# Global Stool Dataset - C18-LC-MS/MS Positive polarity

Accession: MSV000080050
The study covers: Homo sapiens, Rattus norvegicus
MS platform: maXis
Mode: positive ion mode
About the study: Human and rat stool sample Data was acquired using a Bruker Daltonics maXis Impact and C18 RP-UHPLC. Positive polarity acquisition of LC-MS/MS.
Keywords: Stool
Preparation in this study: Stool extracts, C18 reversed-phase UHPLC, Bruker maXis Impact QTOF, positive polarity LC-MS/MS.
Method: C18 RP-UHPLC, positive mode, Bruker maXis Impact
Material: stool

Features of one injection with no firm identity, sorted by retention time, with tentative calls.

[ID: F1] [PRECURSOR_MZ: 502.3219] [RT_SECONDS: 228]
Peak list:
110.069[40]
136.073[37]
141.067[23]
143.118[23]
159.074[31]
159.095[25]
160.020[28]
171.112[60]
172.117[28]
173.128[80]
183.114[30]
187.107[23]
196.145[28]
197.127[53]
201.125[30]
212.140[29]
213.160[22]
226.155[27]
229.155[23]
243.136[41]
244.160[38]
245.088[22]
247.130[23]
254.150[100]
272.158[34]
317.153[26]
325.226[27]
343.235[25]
Likely formula C23H43N5O7 ([M+H]+, ion C23H44N5O7+). A better scan would help confirm this.
Fragment ions: 141.067 = C6H9N2O2+ | 143.118 = C7H15N2O+ | 171.112 = C8H15N2O2+ | 173.128 = C8H17N2O2+ | 187.107 = C8H15N2O3+ | 197.127 = C10H17N2O2+ | 201.125 = C12H15N3+• | 213.160 = C11H21N2O2+ | 229.155 = C11H21N2O3+ | 245.088 = C8H13N4O5+ | 247.130 = C10H19N2O5+ | 325.226 = C21H29N2O+ loss of C2H15N3O6

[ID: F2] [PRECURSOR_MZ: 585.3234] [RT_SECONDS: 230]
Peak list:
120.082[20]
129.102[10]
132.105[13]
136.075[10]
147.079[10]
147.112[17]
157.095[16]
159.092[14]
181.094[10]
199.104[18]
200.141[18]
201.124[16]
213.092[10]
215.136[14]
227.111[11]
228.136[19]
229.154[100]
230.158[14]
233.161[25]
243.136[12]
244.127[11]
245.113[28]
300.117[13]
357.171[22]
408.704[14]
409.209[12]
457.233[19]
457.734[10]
Likely formula C26H44N6O9 ([M+H]+, ion C26H45N6O9+). Class: Polypeptides. A better scan would help confirm this.
Fragment ions: 129.102 = C6H13N2O+ | 136.075 = C8H10NO+ | 147.079 = C10H11O+ | 147.112 = C6H15N2O2+ | 159.092 = C10H11N2+ | 199.104 = C4H15N4O5+ | 200.141 = C14H18N+ | 201.124 = C9H17N2O3+ | 227.111 = C8H19O7+ | 229.154 = C11H21N2O3+ | 233.161 = C9H21N4O3+ | 300.117 = C12H18N3O6+ | 357.171 = C10H25N6O8+

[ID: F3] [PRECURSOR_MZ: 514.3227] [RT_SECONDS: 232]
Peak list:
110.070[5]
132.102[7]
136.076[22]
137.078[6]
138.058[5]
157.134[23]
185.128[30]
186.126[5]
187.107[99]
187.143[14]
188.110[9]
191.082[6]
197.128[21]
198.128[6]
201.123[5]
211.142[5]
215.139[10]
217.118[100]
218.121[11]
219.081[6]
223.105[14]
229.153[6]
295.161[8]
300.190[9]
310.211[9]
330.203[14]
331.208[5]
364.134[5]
Likely formula C24H43N5O7 ([M+H]+, ion C24H44N5O7+).
Fragment ions: 110.070 = C5H8N3+ | 132.102 = C6H14NO2+ | 136.076 = C8H10NO+ | 157.134 = C8H17N2O+ | 185.128 = C9H17N2O2+ | 187.107 = C8H15N2O3+ | 187.143 = C9H19N2O2+ | 191.082 = C10H11N2O2+ | 197.128 = C10H17N2O2+ | 198.128 = C14H16N+ | 201.123 = C9H17N2O3+ | 211.142 = C11H19N2O2+ | 215.139 = C10H19N2O3+ | 217.118 = C9H17N2O4+ | 219.081 = C16H11O+ | 229.153 = C11H21N2O3+ | 295.161 = C10H23N4O6+ | 300.190 = C14H26N3O4+ | 310.211 = C16H28N3O3+

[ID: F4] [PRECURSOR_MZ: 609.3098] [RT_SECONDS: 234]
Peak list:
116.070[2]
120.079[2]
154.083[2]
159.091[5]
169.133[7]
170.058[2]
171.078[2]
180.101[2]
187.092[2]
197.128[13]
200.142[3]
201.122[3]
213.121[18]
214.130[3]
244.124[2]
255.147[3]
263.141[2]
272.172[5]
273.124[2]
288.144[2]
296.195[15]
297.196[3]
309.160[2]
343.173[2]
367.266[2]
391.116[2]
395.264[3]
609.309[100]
Low-mass fragments fit 159.091 C10H11N2+, 116.070 C5H10NO2+. Often a marker: 159.091 (tryptophan immonium); isomers are possible. No formula scored well. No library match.

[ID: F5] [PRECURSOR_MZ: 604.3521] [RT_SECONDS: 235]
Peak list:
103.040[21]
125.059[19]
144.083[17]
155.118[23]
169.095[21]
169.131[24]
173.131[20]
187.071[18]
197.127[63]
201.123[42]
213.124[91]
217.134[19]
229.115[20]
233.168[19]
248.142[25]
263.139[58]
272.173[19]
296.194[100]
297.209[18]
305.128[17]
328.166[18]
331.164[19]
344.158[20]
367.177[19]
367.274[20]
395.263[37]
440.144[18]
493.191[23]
Best ion formula, uncertain: C26H54NO14+. A better scan would help confirm this. Some main peaks are unassigned, so the spectrum may be mixed.

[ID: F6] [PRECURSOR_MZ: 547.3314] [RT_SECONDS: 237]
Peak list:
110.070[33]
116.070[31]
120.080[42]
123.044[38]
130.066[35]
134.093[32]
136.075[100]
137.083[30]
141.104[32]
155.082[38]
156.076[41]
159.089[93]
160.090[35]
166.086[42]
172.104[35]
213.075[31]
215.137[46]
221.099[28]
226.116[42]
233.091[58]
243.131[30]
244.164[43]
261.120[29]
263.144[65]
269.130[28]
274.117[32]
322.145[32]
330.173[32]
Low-mass fragments fit 156.076 C6H10N3O2+, 130.066 C9H8N+, 120.080 C8H10N+, 116.070 C5H10NO2+, 110.070 C5H8N3+. Often a marker: 130.066 (indole methylene), 120.080 (phenylalanine immonium), 110.070 (histidine immonium); isomers are possible. No formula scored well. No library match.

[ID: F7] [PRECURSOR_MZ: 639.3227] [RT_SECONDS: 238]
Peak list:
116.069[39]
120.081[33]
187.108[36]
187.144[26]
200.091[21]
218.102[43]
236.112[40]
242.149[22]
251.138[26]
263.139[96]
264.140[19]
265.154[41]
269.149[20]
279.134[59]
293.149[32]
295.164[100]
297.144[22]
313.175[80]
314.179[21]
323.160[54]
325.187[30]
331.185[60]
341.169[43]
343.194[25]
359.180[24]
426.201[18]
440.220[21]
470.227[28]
Best ion formula, uncertain: C30H47N4O11+.
Chance of each structure for C30H46N4O11 [M+H]+: CC(C)CC(NC(=O)C(NCC(=O)C(O)C(O)C(O)CO)C(C)O)C(=O)NC(Cc1ccccc1)C(=O)N1CCCC1C(=O)O (in silico) 0.14 | other 0.86
Fragment ions: 116.069 = C5H10NO2+ | 120.081 = C8H10N+ | 187.108 = C8H15N2O3+ | 187.144 = C9H19N2O2+ | 200.091 = C9H14NO4+ | 218.102 = C9H16NO5+ | 236.112 = C9H18NO6+ | 242.149 = C11H20N3O3+ | 251.138 = C13H19N2O3+ | 263.139 = C14H19N2O3+ | 265.154 = C14H21N2O3+ | 269.149 = C13H21N2O4+ | 279.134 = C14H19N2O4+ | 293.149 = C15H21N2O4+ | 295.164 = C15H23N2O4+ | 297.144 = C14H21N2O5+ | 313.175 = C15H25N2O5+ | 323.160 = C16H23N2O5+ | 331.185 = C15H27N2O6+ | 341.169 = C16H25N2O6+ | 343.194 = C14H31O9+ | 359.180 = C16H27N2O7+ | 440.220 = C17H34N3O10+ loss of C13H13NO

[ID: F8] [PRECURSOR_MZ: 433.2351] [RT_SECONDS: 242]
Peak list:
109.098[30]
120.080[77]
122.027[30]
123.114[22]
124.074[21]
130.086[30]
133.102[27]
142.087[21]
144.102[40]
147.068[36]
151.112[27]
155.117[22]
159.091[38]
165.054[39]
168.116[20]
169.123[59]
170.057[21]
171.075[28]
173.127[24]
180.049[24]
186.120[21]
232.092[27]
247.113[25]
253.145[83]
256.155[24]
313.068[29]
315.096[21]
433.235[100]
Best ion formula, uncertain: C20H37N2O6S+. A better scan would help confirm this.
Fragment ions: 120.080 = C8H10N+ | 122.027 = C3H8NO2S+ | 124.074 = C7H10NO+ | 130.086 = C6H12NO2+ | 133.102 = C10H13+ | 144.102 = C7H14NO2+ | 147.068 = C9H9NO+• | 151.112 = C10H15O+ | 155.117 = C8H15N2O+ | 159.091 = C10H11N2+ | 165.054 = C9H9O3+ | 169.123 = C10H17O2+ | 170.057 = C8H10O4+• | 171.075 = C7H11N2O3+ | 180.049 = C5H10NO6+ | 253.145 = C11H25O4S+ loss of C9H12N2O2 | 433.235 = C20H37N2O6S+ precursor

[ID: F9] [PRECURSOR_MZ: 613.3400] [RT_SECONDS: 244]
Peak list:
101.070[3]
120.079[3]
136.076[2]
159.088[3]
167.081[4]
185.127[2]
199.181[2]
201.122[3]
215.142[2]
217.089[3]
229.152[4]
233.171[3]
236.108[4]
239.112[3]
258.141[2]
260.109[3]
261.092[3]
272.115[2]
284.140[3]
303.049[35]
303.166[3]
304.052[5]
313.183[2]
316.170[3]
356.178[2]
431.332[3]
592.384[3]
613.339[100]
Best ion formula, uncertain: C26H54NaO14+. Another ion of the same compound would help confirm this.

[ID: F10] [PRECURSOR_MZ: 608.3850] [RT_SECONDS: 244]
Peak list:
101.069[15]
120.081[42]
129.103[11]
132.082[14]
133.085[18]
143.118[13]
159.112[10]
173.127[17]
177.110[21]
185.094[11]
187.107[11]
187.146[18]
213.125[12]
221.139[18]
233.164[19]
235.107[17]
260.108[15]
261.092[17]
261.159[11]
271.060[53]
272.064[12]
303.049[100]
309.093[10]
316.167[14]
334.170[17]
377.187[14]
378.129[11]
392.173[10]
Best ion formula, uncertain: C26H58NO14+. A better scan would help confirm this.

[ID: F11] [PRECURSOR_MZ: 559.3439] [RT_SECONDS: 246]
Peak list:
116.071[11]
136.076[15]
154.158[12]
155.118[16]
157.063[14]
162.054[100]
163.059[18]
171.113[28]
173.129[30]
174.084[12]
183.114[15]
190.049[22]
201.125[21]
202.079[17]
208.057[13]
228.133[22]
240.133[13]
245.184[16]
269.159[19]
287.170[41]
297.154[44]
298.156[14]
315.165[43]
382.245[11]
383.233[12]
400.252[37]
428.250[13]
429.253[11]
Best ion formula, uncertain: C25H47N6O8+.
Fragment ions: 116.071 = C5H10NO2+ | 136.076 = C8H10NO+ | 154.158 = C10H20N+ | 155.118 = C8H15N2O+ | 162.054 = C9H8NO2+ | 171.113 = C8H15N2O2+ | 173.129 = C8H17N2O2+ | 190.049 = C10H8NO3+ | 201.125 = C12H15N3+• | 228.133 = C10H18N3O3+ | 240.133 = C11H18N3O3+ | 245.184 = C12H25N2O3+ | 287.170 = C12H23N4O4+ | 315.165 = C13H23N4O5+ | 383.233 = C23H31N2O3+ loss of C2H16N4O5

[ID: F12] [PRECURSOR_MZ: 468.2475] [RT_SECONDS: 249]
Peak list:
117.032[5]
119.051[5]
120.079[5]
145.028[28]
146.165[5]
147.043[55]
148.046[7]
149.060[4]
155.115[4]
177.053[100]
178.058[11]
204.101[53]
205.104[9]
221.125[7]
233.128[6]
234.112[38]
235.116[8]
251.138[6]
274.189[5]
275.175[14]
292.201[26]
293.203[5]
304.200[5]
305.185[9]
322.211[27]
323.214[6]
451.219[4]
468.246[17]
[M+H]+ of C26H33N3O5; a weak lead is COc1cc(C=CC(=O)NCCCCN(CCCN)C(=O)C=Cc2ccc(O)cc2)ccc1O or something close to it. Class: Cinnamic acids and derivatives.
Chance of each structure for C26H33N3O5 [M+H]+: COc1cc(C=CC(=O)NCCCCN(CCCN)C(=O)C=Cc2ccc(O)cc2)ccc1O 0.12 | COc1cc(C=CC(=O)NCCCCNCCCNC(=O)C=Cc2ccc(O)cc2)ccc1O 0.11 | COc1cc(C=CC(=O)N(CCCCN)CCCNC(=O)C=Cc2ccc(O)cc2)ccc1O 0.10 | COc1cc(C=CC(=O)NCCCNCCCCNC(=O)C=Cc2ccc(O)cc2)ccc1O 0.05 | other 0.62
Fragment ions: 145.028 = C9H5O2+ | 146.165 = C7H20N3+ | 147.043 = C9H7O2+ | 149.060 = C9H9O2+ | 177.053 = C10H9O3+ | 204.101 = C12H14NO2+ | 233.128 = C13H17N2O2+ | 234.112 = C13H16NO3+ | 251.138 = C13H19N2O3+ | 275.175 = C16H23N2O2+ loss of C10H11NO3 | 292.201 = C16H26N3O2+ loss of C10H8O3 | 304.200 = C17H26N3O2+ loss of C9H8O3 | 305.185 = C17H25N2O3+ loss of C9H9NO2 | 322.211 = C17H28N3O3+ loss of C9H6O2 | 468.246 = C26H34N3O5+ precursor

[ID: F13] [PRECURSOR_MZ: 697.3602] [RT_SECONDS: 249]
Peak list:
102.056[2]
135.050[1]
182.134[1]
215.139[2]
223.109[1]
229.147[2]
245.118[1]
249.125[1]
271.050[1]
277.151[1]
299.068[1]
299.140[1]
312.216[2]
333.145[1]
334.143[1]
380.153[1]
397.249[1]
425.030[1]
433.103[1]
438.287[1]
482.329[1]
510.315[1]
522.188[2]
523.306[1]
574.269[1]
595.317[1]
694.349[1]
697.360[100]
Best ion formula, uncertain: C30H58NaO16+. Another ion of the same compound would help confirm this.

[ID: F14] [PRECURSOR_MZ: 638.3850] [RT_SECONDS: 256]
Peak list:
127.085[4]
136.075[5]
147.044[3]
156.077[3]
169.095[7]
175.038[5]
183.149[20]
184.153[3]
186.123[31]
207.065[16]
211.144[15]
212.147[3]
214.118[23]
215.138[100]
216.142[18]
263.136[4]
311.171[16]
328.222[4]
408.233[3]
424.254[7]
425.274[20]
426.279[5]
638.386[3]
Likely formula C30H51N7O8 ([M+H]+, ion C30H52N7O8+). Class: Polypeptides.
Fragment ions: 127.085 = C6H11N2O+ | 136.075 = C8H10NO+ | 175.038 = C10H7O3+ | 183.149 = C10H19N2O+ | 186.123 = C8H16N3O2+ | 211.144 = C11H19N2O2+ | 214.118 = C9H16N3O3+ | 215.138 = C10H19N2O3+ | 424.254 = C20H34N5O5+ | 425.274 = C21H37N4O5+ | 638.386 = C30H52N7O8+ precursor

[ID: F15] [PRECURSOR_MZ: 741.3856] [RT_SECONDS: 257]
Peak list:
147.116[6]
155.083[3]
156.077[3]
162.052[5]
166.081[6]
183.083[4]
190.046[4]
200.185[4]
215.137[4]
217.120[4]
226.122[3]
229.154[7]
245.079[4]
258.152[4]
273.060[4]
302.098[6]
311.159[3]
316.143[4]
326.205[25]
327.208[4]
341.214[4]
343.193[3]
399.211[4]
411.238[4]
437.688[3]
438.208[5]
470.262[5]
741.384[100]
Likely formula C32H62O17 ([M+Na]+, ion C32H62NaO17+). Another ion of the same compound would help confirm this.
Fragment ions: 147.116 = C11H15+ | 273.060 = C11H13O8+ | 341.214 = C15H33O8+ | 343.193 = C14H31O9+ | 741.384 = C32H62NaO17+ precursor
